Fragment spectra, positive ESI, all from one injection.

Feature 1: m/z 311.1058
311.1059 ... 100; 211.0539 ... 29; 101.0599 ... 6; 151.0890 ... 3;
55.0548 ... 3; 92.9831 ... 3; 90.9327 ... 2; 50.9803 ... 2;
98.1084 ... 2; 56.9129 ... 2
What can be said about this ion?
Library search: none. Candidate ion formulas, none certain: C22H15O2+, score 0.33; C14H19N2O4S+, score 0.24. Fragments with one fitting formula: 101.0599 C5H9O2+, 55.0548 C4H7+. RT = 2.2 min

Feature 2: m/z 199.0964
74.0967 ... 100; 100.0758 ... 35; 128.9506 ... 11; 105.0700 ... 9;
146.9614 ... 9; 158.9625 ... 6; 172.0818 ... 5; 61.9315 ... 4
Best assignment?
Ion formula probably C10H15O4+. The call may need more than this one scan. Some main peaks are unassigned, so the spectrum may be mixed. RT = 2.2 min

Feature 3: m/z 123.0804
123.0809 ... 100 "C8H11O+ precursor"; 95.0857 ... 36 "C7H11+ (loss of CO)"; 81.0700 ... 33 "C6H9+ (loss of C2H2O)"; 67.0546 ... 33 "C5H7+ (loss of C3H4O)";
79.0180 ... 27 "C5H3O+ (loss of C3H8)"; 95.0492 ... 25 "C6H7O+ (loss of C2H4)"; 79.0547 ... 19 "C6H7+ (loss of C2H4O)"; 88.0236 ... 18;
100.0247 ... 15; 70.0131 ... 8
What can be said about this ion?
Ion C8H11O+, likely [M+H]+ of C8H10O; structure open. RT = 2.1 min

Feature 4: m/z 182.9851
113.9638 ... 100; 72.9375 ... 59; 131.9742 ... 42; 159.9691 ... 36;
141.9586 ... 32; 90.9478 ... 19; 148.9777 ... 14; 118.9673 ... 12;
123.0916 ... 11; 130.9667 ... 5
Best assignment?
Reads as inorganic or metal-containing ion. RT = 2.1 min

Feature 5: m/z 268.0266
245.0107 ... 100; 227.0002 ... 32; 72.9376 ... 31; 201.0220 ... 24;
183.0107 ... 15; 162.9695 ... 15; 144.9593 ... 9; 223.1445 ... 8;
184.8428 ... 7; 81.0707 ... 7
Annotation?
Likely iron adduct ion: FeC10H14NO4+. RT = 2.2 min

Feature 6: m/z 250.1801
250.1807 ... 100 "C15H24NO2+ precursor"; 91.0543 ... 68 "C7H7+"; 158.1178 ... 36 "C8H16NO2+ (loss of C7H8)"; 232.9285 ... 10;
163.0869 ... 8; 176.9385 ... 3; 58.0657 ... 3 "C3H8N+"; 181.0974 ... 3;
135.0910 ... 3; 226.9540 ... 3
Annotation?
Ion C15H24NO2+, likely [M]+ of C15H24NO2; structure open. This scan alone may not settle the call. RT = 2.2 min.
Chance of each structure for C15H24NO2 [M]+: C[N+](C)(CCCCCC(=O)O)Cc1ccccc1 (in silico) 0.15 | none of these 0.85

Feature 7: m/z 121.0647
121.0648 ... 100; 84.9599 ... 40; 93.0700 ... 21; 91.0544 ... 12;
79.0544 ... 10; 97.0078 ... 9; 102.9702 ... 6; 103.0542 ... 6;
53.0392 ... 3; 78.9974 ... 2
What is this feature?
Composition C8H9O+; not identified further. RT = 2.2 min

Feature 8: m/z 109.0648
87.0042 ... 100; 81.0701 ... 95 "C6H9+ (loss of CO)"; 109.0649 ... 78 "C7H9O+ precursor"; 79.0545 ... 63 "C6H7+ (loss of CH2O)";
67.0546 ... 25 "C5H7+ (loss of C2H2O)"; 81.0338 ... 23 "C5H5O+ (loss of C2H4)"; 53.0391 ... 15 "C4H5+ (loss of C3H4O)"; 72.9375 ... 12;
77.9990 ... 10; 96.0095 ... 10
What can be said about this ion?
Ion C7H9O+, likely [M+H]+ of C7H8O; structure open. RT = 2.2 min.
Chance of each structure for C7H8O [M+H]+: 2-Allylfuran, C=CCc1ccco1 0.06 | 3-prop-2-enylfuran, C=CCc1ccoc1 0.04 | none of these 0.90

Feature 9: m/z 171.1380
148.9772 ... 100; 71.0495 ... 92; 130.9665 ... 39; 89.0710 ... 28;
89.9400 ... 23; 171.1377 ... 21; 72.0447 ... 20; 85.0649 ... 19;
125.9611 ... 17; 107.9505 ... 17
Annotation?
Composition C10H19O2+; not identified further. Some main peaks are unassigned, so the spectrum may be mixed. RT = 2.3 min

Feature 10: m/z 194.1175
194.1178 ... 100 "C11H16NO2+ precursor"; 135.0442 ... 56 "C8H7O2+ (loss of C3H9N)"; 58.0657 ... 19 "C3H8N+"; 111.9684 ... 4;
107.0491 ... 3 "C7H7O+ (loss of C4H9NO)"; 71.9523 ... 3; 136.0475 ... 2; 112.9783 ... 2;
129.9790 ... 1; 130.9893 ... 1
Which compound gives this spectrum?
Tentatively (4-carboxyphenyl)methyl-trimethylazanium, C[N+](C)(C)Cc1ccc(C(=O)O)cc1 or a related isomer (C11H16NO2, [M]+). RT = 2.2 min.
Chance of each structure for C11H16NO2 [M]+: (4-carboxyphenyl)methyl-trimethylazanium, C[N+](C)(C)Cc1ccc(C(=O)O)cc1 0.48 | (3-carboxyphenyl)methyl-trimethylazanium, C[N+](C)(C)Cc1cccc(C(=O)O)c1 0.06 | none of these 0.46

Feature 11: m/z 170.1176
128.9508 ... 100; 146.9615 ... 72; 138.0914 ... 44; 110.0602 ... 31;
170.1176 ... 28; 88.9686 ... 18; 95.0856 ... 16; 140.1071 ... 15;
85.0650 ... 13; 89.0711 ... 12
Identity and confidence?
Ion C9H16NO2+, likely [M+H]+ of C9H15NO2; structure open. Some main peaks are unassigned, so the spectrum may be mixed. RT = 2.2 min

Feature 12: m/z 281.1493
236.1290 ... 100 "C13H18NO3+ (loss of CH3NO)"; 116.0706 ... 88 "C5H10NO2+"; 70.0656 ... 80 "C4H8N+"; 281.1497 ... 67 "C14H21N2O4+ precursor";
71.0497 ... 34 "C4H7O+"; 88.0760 ... 30 "C4H10NO+"; 133.0975 ... 11 "C5H13N2O2+"; 218.1168 ... 10 "C13H16NO2+ (loss of CH5NO2)";
98.0602 ... 8 "C5H8NO+"; 118.1353 ... 8
Annotation?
Ion formula probably C14H21N2O4+. RT = 2.2 min.
Chance of each structure for C14H20N2O4 [M+H]+: NCCCC(NC(Cc1ccccc1)C(=O)O)C(=O)O 0.17 | 2-amino-5-[[2-(4-methoxyphenyl)acetyl]amino]pentanoic acid, COc1ccc(CC(=O)NCCCC(N)C(=O)O)cc1 0.07 | NCCCC(NC(=O)CCc1ccc(O)cc1)C(=O)O (in silico) 0.03 | none of these 0.73

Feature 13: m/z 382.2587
382.2590 ... 100 "C21H36NO5+ precursor"; 91.0545 ... 34 "C7H7+"; 58.0657 ... 12 "C3H8N+"; 290.1977 ... 6 "C14H28NO5+ (loss of C7H8)";
272.1869 ... 4 "C14H26NO4+"; 195.0151 ... 3; 370.7522 ... 3; 223.8790 ... 3;
176.9868 ... 3; 125.1394 ... 3
What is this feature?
Ion formula probably C21H36NO5+. RT = 2.3 min

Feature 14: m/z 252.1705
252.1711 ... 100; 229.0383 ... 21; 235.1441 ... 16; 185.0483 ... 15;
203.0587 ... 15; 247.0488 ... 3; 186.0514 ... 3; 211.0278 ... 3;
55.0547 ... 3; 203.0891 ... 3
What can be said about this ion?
Ion formula probably C13H22N3O2+. Another ion of the same compound would help confirm this. RT = 2.3 min

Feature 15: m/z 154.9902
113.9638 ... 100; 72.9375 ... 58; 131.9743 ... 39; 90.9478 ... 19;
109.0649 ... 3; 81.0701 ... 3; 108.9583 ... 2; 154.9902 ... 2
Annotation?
Reads as inorganic or metal-containing ion. RT = 2.3 min

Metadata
Organism or sample type: Rattus norvegicus
Instrument: Q Exactive
Preparation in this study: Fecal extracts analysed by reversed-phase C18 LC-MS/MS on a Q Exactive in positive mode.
Sample: material: feces; treatment: control diet; setting: normal light-dark cycle
Title: ONR Primary - Rat - fecal
Tags: ONR, Stool, metabolomics, sleep, GNPS
